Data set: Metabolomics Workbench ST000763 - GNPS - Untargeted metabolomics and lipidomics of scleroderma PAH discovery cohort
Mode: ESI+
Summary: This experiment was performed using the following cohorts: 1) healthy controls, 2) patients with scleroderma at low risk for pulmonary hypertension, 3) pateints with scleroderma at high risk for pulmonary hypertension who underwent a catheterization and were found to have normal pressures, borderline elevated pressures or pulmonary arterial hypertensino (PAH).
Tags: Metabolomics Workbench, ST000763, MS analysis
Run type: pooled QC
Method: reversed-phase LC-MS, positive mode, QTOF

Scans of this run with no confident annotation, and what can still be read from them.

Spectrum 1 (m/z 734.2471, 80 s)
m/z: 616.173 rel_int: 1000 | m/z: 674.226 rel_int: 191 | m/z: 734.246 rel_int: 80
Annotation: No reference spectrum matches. Formula candidates: C31H44NO19+ 0.59. The first would be C31H40O19 as [M+NH4]+. Assuming C31H44NO19+: peaks explained: 674.226 C29H40NO17+, 616.173 C22H34NO19+. Mass differences fit C2H4O2 to 674.226.

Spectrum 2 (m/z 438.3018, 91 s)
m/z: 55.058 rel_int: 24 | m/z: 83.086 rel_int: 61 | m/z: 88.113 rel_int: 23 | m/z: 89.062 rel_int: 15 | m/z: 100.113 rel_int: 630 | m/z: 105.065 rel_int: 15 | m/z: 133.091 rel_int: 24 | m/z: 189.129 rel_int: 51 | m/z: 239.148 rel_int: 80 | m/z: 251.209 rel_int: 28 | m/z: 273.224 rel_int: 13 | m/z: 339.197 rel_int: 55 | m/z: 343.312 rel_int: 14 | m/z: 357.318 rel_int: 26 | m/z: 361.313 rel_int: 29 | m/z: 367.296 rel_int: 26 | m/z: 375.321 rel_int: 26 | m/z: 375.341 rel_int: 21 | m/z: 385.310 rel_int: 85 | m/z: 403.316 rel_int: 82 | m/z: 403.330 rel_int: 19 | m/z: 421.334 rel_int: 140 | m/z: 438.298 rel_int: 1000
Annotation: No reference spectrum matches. No formula scored well. Low-mass fragments fit 100.113 C6H14N+, 83.086 C6H11+.

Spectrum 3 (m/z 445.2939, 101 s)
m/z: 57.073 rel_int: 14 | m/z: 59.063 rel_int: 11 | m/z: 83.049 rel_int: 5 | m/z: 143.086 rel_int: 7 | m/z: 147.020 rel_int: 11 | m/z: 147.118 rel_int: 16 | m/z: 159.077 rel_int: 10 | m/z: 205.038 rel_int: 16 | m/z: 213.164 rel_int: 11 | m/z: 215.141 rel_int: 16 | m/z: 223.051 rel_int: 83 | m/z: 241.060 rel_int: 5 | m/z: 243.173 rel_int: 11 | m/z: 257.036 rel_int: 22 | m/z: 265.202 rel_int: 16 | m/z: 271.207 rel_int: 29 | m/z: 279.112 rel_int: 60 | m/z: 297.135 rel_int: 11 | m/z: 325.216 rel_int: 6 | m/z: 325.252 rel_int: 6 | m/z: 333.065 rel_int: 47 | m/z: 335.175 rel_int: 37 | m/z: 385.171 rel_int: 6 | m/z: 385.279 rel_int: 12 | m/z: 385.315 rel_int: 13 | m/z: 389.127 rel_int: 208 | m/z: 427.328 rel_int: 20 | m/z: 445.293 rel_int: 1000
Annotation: Tentative composition C22H46KO6+. Another ion of the same compound would help confirm this.

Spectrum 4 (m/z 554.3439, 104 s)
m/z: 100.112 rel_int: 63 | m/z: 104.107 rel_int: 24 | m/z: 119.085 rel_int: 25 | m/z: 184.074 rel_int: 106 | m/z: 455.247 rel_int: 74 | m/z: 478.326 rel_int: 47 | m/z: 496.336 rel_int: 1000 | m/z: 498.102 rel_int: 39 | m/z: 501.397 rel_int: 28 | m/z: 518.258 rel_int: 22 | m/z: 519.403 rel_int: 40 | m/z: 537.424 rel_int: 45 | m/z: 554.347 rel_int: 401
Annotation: Tentative composition C26H53NO9P+. This spectrum alone may not be enough to confirm it.

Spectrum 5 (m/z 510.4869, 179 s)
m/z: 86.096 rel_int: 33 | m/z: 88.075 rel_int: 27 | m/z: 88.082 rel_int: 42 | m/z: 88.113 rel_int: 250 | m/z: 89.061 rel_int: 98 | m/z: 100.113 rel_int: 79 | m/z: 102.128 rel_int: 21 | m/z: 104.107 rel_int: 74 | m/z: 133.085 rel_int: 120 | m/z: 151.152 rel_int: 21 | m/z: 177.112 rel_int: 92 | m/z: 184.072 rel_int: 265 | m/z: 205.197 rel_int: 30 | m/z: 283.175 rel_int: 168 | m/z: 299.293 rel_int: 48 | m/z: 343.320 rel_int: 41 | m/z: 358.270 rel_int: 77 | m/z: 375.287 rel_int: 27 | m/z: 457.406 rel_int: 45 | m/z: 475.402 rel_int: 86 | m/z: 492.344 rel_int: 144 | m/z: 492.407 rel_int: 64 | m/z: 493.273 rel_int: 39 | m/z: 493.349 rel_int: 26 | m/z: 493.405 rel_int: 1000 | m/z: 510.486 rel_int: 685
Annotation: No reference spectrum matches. No formula scored well. Low-mass fragments fit 104.107 C5H14NO+, 88.113 C5H14N+.

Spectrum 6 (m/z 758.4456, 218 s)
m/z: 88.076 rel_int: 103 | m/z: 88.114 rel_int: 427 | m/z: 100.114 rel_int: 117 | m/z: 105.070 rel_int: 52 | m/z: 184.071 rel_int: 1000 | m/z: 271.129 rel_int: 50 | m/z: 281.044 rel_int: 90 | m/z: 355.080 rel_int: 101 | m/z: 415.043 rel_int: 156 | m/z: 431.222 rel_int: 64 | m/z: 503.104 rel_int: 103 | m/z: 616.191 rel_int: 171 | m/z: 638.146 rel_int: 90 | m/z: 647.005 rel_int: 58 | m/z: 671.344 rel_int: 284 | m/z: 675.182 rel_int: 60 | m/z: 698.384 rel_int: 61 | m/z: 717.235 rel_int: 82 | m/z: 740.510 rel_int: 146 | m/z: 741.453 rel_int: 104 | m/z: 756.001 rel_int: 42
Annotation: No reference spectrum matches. No formula scored well. Low-mass fragments fit 105.070 C8H9+, 88.076 C4H10NO+.

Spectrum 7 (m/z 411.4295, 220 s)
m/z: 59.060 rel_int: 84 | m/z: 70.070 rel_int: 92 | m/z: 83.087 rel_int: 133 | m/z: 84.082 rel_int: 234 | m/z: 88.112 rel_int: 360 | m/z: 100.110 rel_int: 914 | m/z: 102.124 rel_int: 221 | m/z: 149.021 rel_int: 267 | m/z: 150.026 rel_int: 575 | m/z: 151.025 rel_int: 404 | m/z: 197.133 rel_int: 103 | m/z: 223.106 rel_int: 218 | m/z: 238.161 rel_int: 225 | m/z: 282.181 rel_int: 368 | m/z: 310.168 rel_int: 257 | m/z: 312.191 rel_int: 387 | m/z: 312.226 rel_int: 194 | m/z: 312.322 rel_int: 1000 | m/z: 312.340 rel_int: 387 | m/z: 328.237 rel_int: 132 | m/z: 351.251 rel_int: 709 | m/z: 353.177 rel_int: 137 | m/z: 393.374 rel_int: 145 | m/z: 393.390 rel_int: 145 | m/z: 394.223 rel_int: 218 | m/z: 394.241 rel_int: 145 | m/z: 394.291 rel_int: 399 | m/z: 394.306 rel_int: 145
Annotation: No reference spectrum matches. No formula scored well. Low-mass fragments fit 88.112 C5H14N+, 59.060 C2H7N2+.

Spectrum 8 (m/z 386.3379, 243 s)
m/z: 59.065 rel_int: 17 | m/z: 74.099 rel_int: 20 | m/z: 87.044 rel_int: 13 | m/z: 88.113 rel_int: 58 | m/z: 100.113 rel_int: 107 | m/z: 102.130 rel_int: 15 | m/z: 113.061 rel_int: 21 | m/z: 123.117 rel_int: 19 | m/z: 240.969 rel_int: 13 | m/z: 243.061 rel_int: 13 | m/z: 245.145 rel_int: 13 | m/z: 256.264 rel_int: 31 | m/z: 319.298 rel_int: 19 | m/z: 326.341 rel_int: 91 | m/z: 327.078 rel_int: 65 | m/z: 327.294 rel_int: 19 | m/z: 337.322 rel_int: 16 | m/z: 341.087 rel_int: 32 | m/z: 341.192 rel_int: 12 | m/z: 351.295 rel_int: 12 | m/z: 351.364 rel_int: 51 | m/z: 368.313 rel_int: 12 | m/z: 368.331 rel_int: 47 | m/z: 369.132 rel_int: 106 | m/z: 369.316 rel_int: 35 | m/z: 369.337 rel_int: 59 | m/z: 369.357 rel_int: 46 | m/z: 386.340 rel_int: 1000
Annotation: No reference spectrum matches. No formula scored well. Low-mass fragments fit 123.117 C9H15+, 100.113 C6H14N+, 87.044 C4H7O2+.

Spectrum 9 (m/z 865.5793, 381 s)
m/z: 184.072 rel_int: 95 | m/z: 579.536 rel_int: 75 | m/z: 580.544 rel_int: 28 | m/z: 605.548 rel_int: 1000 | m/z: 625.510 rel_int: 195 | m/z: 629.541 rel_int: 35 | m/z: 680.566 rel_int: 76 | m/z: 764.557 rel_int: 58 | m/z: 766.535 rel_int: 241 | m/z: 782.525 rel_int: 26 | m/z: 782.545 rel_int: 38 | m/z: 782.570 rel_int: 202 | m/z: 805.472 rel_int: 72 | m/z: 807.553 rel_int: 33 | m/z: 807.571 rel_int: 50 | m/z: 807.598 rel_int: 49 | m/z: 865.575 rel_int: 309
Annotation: Probably PI 36:1, C45H85O13P, as [M+H]+.
Peak assignments: 579.536 C37H71O4+; 605.548 C39H73O4+; 807.571 C43H84O11P+ (loss of C2H2O2); 865.575 C45H86O13P+ (precursor)

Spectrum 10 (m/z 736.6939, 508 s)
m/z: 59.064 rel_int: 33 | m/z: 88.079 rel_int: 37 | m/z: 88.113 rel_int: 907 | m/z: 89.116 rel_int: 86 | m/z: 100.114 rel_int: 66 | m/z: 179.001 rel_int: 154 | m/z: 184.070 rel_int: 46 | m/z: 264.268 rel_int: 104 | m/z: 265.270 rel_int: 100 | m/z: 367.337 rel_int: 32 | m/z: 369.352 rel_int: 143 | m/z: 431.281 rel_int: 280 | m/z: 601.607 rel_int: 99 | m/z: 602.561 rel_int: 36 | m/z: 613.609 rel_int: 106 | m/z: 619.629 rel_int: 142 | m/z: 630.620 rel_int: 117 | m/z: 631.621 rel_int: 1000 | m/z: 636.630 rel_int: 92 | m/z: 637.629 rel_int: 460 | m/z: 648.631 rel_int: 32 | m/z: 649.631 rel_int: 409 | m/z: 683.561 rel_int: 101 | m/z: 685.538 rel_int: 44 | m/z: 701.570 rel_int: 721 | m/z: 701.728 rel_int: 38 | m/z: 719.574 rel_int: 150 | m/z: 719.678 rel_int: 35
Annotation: Tentative composition C50H90NO2+.
Peak assignments: 264.268 C18H34N+; 369.352 C27H45+; 630.620 C42H80NO2+ (loss of C8H10); 631.621 C46H79+ (loss of C4H11NO2); 637.629 C45H81O+ (loss of C5H9NO); 649.631 C46H81O+ (loss of C4H9NO)

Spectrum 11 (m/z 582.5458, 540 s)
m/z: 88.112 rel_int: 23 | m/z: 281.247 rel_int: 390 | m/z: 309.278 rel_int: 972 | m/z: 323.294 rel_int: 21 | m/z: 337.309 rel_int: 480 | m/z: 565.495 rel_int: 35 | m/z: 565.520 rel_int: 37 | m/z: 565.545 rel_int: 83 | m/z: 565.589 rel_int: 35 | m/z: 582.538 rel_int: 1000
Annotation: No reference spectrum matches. Formula candidates: C36H72NO4+ 0.82. Assuming C36H72NO4+: fragments: 337.309 C22H41O2+, 309.278 C20H37O2+, 281.247 C18H33O2+.

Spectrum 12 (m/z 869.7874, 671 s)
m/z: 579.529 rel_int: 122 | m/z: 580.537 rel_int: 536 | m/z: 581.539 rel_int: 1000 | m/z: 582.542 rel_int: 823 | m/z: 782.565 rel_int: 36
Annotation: Ion formula C55H106NaO5+; adduct and structure open. Another ion of the same compound would help confirm this.

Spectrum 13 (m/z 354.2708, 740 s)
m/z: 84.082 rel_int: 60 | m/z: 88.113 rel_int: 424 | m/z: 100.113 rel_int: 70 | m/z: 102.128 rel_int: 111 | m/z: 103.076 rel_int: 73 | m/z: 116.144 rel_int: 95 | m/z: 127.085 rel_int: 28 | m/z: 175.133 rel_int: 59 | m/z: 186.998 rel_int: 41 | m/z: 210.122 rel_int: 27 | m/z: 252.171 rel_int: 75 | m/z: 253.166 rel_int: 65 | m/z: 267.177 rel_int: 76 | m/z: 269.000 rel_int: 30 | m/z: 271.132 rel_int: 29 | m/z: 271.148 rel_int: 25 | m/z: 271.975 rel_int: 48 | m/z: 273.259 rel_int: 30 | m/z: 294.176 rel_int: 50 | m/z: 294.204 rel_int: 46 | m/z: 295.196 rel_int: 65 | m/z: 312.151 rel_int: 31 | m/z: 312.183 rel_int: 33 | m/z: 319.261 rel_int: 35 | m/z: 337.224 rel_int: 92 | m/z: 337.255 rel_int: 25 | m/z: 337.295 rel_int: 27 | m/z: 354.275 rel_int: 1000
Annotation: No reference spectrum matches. No formula scored well. Low-mass fragments fit 116.144 C7H18N+, 103.076 C5H11O2+, 102.128 C6H16N+, 100.113 C6H14N+.

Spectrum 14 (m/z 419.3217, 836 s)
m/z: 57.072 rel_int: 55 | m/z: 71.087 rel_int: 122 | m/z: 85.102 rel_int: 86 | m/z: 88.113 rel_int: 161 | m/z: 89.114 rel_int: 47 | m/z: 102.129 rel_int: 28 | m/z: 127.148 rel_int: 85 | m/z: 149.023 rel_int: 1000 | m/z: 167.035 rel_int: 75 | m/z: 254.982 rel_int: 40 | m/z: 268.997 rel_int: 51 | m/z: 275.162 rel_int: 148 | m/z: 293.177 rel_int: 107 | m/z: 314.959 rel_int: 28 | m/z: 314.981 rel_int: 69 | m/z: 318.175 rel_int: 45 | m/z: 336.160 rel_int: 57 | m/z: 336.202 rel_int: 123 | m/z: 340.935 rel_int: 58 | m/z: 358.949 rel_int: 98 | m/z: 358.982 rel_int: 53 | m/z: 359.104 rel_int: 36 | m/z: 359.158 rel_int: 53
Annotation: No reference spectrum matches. No formula scored well. Low-mass fragments fit 127.148 C9H19+, 88.113 C5H14N+.

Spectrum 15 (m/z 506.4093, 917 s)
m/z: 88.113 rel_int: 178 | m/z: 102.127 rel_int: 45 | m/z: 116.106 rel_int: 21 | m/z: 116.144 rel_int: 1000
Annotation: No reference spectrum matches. Formula candidates: C33H52N3O+ 0.55. The first would be C33H51N3O as [M+H]+. Assuming C33H52N3O+: peaks explained: 116.144 C7H18N+, 102.127 C6H16N+.
